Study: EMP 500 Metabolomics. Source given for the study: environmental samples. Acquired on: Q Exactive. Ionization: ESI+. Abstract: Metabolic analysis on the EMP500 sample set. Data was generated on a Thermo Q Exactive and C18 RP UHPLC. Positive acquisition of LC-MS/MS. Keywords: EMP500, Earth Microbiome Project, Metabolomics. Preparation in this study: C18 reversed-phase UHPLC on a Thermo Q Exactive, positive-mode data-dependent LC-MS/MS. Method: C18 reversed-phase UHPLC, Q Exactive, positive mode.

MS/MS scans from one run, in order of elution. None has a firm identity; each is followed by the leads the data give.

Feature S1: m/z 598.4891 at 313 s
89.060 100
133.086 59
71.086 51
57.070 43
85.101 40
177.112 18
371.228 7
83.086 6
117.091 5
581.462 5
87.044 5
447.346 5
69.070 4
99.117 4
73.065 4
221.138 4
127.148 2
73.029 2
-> [M+NH4]+ of C31H64O9; a weak lead is CCCCCCCCCCCCCCCOCCOCCOCCOCCOCCOCCOCCOCCO or something close to it. Likely class: Organooxygen compounds.
Peaks:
- m/z 581.462 C31H65O9+ (loss of NH3)
- m/z 371.228 C16H35O9+
- m/z 117.091 C6H13O2+
- m/z 99.117 C7H15+
- m/z 87.044 C4H7O2+
- m/z 85.101 C6H13+
- m/z 83.086 C6H11+
- m/z 71.086 C5H11+
- m/z 69.070 C5H9+
- m/z 57.070 C4H9+
Possible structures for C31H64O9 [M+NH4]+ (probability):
- CCCCCCCCCCCCCCCOCCOCCOCCOCCOCCOCCOCCOCCO 0.65
- other 0.35

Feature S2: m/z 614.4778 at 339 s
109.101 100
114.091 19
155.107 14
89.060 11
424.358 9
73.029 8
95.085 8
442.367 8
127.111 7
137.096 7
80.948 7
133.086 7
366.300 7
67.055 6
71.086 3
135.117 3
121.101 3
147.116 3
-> Ion formula probably C38H64NO5+.
Peaks:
- m/z 442.367 C29H48NO2+
- m/z 424.358 C29H46NO+
- m/z 366.300 C22H40NO3+
- m/z 155.107 C9H15O2+
- m/z 137.096 C9H13O+
- m/z 127.111 C8H15O+
- m/z 114.091 C6H12NO+
- m/z 109.101 C8H13+
- m/z 95.085 C7H11+
- m/z 73.029 C3H5O2+
- m/z 67.055 C5H7+

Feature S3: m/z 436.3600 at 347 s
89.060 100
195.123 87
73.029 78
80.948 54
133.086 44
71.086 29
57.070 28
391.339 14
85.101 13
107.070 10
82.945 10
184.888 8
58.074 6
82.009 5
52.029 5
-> Ion C23H50NO6+, likely [M+NH4]+ of C23H46O6; structure open. Likely class: Carboxylic acids and derivatives.
Peaks:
- m/z 195.123 C8H19O5+
- m/z 107.070 C4H11O3+
- m/z 85.101 C6H13+
- m/z 73.029 C3H5O2+
- m/z 71.086 C5H11+
- m/z 57.070 C4H9+
Possible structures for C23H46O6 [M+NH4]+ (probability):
- CCCCCCCCCCCCCCOCCOCCOCCOCCOC=O (in silico) 0.21
- other 0.79

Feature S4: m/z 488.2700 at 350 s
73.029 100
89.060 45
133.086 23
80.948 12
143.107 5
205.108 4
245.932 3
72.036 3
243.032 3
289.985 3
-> Ion formula probably C20H42NO12+.
Peaks:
- m/z 143.107 C8H15O2+
- m/z 133.086 C6H13O3+
- m/z 89.060 C4H9O2+
- m/z 73.029 C3H5O2+
Possible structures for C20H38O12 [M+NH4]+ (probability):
- O=COCCOCCOCCOCCOCCOCCOCCOCCOCCOC=O (in silico) 0.12
- O=C(O)CCOCCOCCOCCOCCOCCOCCOCCOCCC(=O)O 0.07
- other 0.81

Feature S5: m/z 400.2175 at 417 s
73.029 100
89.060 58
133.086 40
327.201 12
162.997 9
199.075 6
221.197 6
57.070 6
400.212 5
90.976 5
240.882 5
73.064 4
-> Ranked ion formulas (unconfirmed): C16H34NO10+ 0.62. If right, neutral C16H30O10, [M+NH4]+. If C16H34NO10+: assigned ions: 327.201 C14H31O8+, 199.075 C13H11O2+, 133.086 C6H13O3+, 89.060 C4H9O2+, 73.064 C4H9O+, 73.029 C3H5O2+, 57.070 C4H9+.

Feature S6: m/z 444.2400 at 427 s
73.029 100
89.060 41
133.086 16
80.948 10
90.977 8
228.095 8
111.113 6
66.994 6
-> Ion C18H38NO11+, likely [M+NH4]+ of C18H34O11; structure open. Likely class: Carboxylic acids and derivatives.
Peaks:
- m/z 133.086 C6H13O3+
- m/z 89.060 C4H9O2+
- m/z 73.029 C3H5O2+
Possible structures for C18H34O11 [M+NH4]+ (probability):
- O=C(O)CCOCCOCCOCCOCCOCCOCCOCCC(=O)O 0.15
- O=COCCOCCOCCOCCOCCOCCOCCOCCOC=O (in silico) 0.14
- other 0.71

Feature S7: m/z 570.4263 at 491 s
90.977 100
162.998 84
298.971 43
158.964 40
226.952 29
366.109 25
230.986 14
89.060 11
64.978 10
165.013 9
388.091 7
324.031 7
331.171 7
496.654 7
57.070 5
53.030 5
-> Low-mass fragments fit 89.060 C4H9O2+, 57.070 C4H9+.

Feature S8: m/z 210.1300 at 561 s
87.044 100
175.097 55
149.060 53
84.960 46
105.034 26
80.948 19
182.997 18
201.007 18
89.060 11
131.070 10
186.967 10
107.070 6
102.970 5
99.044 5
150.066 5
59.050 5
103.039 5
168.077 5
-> Unknown.
